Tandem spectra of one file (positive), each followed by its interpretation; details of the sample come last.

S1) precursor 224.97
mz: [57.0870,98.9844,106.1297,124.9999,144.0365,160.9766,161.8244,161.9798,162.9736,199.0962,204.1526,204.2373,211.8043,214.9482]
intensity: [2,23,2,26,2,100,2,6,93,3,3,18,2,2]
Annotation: Reads as inorganic or metal-containing ion. Estimated probability 0.80. Retention 9.5 min.

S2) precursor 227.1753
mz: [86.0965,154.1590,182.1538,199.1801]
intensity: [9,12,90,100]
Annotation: By mass alone: 154.1590 C10H20N+, 86.0965 C5H12N+. No confident formula. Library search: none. Retention 9.9 min.

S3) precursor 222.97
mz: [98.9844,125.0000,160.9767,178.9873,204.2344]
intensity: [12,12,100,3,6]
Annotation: Reads as calcium adduct ion (CaC8H6NO2Cl+). Estimated probability 0.63. Retention 10.0 min.

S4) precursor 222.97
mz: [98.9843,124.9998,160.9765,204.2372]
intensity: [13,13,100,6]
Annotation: Reads as calcium adduct ion (CaC8H6NO2Cl+). Estimated probability 0.63. Retention 10.1 min.

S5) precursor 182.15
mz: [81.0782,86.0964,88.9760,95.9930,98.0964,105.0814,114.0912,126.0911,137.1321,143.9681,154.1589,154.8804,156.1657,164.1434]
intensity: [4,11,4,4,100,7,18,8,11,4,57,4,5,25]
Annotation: By mass alone: 86.0964 C5H12N+. No confident formula. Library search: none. Retention 10.1 min.

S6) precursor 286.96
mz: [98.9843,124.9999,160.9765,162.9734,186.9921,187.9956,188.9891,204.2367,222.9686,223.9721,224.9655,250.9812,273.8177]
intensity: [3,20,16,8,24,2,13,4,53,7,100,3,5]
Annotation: Reads as inorganic or metal-containing ion. Estimated probability 0.80. Retention 10.2 min.

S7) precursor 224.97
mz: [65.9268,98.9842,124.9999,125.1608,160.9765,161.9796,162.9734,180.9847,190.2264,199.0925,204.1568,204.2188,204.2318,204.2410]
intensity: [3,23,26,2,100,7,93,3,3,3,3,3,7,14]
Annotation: Reads as inorganic or metal-containing ion. Estimated probability 0.80. Retention 10.2 min.

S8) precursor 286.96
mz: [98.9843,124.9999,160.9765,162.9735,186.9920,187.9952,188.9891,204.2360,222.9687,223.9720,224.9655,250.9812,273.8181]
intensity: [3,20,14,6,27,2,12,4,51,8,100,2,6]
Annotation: Reads as inorganic or metal-containing ion. Estimated probability 0.80. Retention 10.3 min.

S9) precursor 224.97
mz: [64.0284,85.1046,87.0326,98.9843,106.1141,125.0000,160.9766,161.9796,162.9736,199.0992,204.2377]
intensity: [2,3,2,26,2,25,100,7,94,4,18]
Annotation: Reads as inorganic or metal-containing ion. Estimated probability 0.80. Retention 10.3 min.

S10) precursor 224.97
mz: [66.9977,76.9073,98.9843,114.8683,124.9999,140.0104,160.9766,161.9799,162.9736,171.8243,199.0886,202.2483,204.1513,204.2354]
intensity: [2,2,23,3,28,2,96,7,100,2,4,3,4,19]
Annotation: Reads as inorganic or metal-containing ion. Estimated probability 0.80. Retention 10.4 min.

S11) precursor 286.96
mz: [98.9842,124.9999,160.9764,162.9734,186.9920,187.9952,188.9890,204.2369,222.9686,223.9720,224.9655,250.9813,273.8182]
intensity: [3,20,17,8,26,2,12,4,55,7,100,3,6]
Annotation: Reads as inorganic or metal-containing ion. Estimated probability 0.80. Retention 10.5 min.

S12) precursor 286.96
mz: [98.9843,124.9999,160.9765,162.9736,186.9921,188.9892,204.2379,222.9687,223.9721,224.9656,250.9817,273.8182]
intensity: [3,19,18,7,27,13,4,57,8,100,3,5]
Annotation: Reads as inorganic or metal-containing ion. Estimated probability 0.80. Retention 10.6 min.

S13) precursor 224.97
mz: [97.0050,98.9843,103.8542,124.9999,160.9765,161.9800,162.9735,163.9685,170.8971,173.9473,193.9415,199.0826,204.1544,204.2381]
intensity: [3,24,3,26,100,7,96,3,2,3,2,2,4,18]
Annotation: Reads as inorganic or metal-containing ion. Estimated probability 0.80. Retention 10.6 min.

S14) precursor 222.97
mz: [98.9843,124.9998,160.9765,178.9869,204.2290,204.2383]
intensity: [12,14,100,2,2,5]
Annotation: Reads as calcium adduct ion (CaC8H6NO2Cl+). Estimated probability 0.63. Retention 10.6 min.

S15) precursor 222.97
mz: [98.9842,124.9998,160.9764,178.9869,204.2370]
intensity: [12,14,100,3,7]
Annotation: Reads as calcium adduct ion (CaC8H6NO2Cl+). Estimated probability 0.63. Retention 10.8 min.

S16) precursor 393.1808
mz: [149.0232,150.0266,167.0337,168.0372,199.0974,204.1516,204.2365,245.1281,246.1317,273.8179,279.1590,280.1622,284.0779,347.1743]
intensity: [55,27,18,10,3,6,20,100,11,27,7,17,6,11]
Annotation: No confident formula. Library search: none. Retention 10.8 min.

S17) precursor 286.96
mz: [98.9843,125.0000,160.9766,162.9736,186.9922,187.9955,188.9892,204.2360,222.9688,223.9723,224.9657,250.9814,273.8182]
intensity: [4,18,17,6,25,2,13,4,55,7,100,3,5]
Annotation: Reads as inorganic or metal-containing ion. Estimated probability 0.80. Retention 11.1 min.

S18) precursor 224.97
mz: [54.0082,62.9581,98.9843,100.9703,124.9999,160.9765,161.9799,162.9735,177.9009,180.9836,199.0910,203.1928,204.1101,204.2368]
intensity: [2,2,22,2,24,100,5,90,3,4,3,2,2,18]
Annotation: Reads as inorganic or metal-containing ion. Estimated probability 0.80. Retention 11.2 min.

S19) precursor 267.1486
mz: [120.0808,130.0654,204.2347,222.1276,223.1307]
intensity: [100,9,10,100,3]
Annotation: By mass alone: 130.0654 C9H8N+, 120.0808 C8H10N+. Commonly read as 120.0808 (phenylalanine immonium), though other structures fit. No confident formula. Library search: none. Retention 11.3 min.

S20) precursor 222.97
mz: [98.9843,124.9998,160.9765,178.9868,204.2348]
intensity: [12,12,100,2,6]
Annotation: Reads as calcium adduct ion (CaC8H6NO2Cl+). Estimated probability 0.63. Retention 11.4 min.

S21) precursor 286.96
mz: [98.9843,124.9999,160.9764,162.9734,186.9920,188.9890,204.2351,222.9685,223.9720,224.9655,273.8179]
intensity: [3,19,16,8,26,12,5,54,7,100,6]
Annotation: Reads as inorganic or metal-containing ion. Estimated probability 0.80. Retention 11.4 min.

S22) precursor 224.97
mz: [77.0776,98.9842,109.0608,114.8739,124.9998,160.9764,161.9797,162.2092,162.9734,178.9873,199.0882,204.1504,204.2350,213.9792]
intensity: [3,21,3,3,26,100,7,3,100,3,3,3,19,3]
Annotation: Reads as inorganic or metal-containing ion. Estimated probability 0.80. Retention 11.4 min.

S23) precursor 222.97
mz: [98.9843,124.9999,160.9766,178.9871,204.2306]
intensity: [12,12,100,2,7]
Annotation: Reads as calcium adduct ion (CaC8H6NO2Cl+). Estimated probability 0.63. Retention 11.5 min.

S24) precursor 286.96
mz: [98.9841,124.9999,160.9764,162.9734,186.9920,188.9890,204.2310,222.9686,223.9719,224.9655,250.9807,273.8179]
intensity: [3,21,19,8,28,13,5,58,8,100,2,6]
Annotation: Reads as inorganic or metal-containing ion. Estimated probability 0.80. Retention 11.5 min.

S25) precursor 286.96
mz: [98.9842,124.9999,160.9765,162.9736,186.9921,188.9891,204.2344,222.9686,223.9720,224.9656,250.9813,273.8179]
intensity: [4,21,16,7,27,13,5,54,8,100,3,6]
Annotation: Reads as inorganic or metal-containing ion. Estimated probability 0.80. Retention 11.6 min.

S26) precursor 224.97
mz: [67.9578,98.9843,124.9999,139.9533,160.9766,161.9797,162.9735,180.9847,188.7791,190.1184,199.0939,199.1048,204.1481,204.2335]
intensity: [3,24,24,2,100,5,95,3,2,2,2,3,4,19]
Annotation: Reads as inorganic or metal-containing ion. Estimated probability 0.80. Retention 11.6 min.

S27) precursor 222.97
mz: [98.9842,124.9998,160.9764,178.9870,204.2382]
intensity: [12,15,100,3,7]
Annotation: Reads as calcium adduct ion (CaC8H6NO2Cl+). Estimated probability 0.63. Retention 12.0 min.

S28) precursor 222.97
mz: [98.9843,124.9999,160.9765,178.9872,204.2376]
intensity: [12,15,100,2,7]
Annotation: Reads as calcium adduct ion (CaC8H6NO2Cl+). Estimated probability 0.63. Retention 12.1 min.

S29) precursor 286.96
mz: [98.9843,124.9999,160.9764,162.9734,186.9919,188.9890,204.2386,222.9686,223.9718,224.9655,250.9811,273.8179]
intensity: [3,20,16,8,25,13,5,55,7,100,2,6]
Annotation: Reads as inorganic or metal-containing ion. Estimated probability 0.80. Retention 12.1 min.

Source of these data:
Acquired on: LTQ Orbitrap
Method: LTQ Orbitrap positive mode
Medium: ISP-2 broth with sea salt
Run type: medium control
Data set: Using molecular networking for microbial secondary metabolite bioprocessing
